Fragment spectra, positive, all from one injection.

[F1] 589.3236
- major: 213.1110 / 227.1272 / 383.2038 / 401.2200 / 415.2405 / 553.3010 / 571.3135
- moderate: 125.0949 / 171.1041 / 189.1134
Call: Composition C29H49O12+; not identified further. A better scan would help confirm this. tR 4.9 min.

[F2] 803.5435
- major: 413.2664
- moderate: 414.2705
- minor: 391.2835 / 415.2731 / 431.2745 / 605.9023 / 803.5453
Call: Composition C48H76NaO8+; not identified further. A better scan would help confirm this. Estimated probability 0.97. tR 4.9 min.
Peak formulas, by exact mass: 413.2664 C24H38NaO4+; 803.5453 C48H76NaO8+ precursor

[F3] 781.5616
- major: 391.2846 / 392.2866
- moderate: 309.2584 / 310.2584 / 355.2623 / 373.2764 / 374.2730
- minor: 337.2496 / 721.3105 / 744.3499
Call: Composition C48H77O8+; not identified further. tR 5.0 min.

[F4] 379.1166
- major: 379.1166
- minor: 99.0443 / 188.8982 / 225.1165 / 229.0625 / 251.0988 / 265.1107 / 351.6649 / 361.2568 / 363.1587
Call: Best ion formula, uncertain: C20H20NaO6+. A better scan would help confirm this. tR 5.0 min.

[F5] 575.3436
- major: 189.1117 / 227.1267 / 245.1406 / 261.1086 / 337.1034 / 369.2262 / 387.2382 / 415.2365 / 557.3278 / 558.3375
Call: Best ion formula, uncertain: C29H51O11+. A better scan would help confirm this. tR 5.0 min.

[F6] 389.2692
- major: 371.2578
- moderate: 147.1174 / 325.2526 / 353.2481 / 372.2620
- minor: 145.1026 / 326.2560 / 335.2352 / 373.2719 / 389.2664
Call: [M+H]+ of C24H36O4; a weak lead is 3,12-Diketocholanic acid, CC(CCC(=O)O)C1CCC2C3CCC4CC(=O)CCC4(C)C3CC(=O)C12C or something close to it. Likely class: Steroids and steroid derivatives. Estimated probability 0.51. tR 5.0 min.
Candidates for C24H36O4 [M+H]+, with the chance of each: 3,12-Diketocholanic acid, CC(CCC(=O)O)C1CCC2C3CCC4CC(=O)CCC4(C)C3CC(=O)C12C 0.32; 7,12-Dioxo-5beta-cholan-24-oic acid, CC(CCC(=O)O)C1CCC2C3C(=O)CC4CCCCC4(C)C3CC(=O)C12C 0.05; other 0.63
Peak formulas, by exact mass: 147.1174 C11H15+; 325.2526 C23H33O+ loss of CH2O2 + H2O; 353.2481 C24H33O2+ loss of 2 H2O; 371.2578 C24H35O3+ loss of H2O; 389.2664 C24H37O4+ precursor

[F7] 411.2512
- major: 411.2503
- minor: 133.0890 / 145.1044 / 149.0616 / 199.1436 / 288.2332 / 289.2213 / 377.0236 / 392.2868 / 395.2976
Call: Best ion formula, uncertain: C24H36NaO4+. A better scan would help confirm this. tR 5.0 min.

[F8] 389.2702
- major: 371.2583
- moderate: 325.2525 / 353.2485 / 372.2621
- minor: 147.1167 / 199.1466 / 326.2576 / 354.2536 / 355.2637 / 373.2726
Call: [M+H]+ of C24H36O4; a weak lead is 3,12-Diketocholanic acid, CC(CCC(=O)O)C1CCC2C3CCC4CC(=O)CCC4(C)C3CC(=O)C12C or something close to it. Likely class: Steroids and steroid derivatives. Estimated probability 0.51. tR 5.0 min.
Candidates for C24H36O4 [M+H]+, with the chance of each: 3,12-Diketocholanic acid, CC(CCC(=O)O)C1CCC2C3CCC4CC(=O)CCC4(C)C3CC(=O)C12C 0.32; 7,12-Dioxo-5beta-cholan-24-oic acid, CC(CCC(=O)O)C1CCC2C3C(=O)CC4CCCCC4(C)C3CC(=O)C12C 0.05; other 0.63
Peak formulas, by exact mass: 147.1167 C11H15+; 325.2525 C23H33O+ loss of CH2O2 + H2O; 353.2485 C24H33O2+ loss of 2 H2O; 371.2583 C24H35O3+ loss of H2O

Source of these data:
Source: Homo sapiens
Acquired on: maXis
Preparation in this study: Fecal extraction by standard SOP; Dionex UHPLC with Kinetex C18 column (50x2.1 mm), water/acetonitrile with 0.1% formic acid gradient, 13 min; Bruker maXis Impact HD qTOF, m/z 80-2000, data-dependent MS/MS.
Material: feces
Dataset: Danone fermentation study
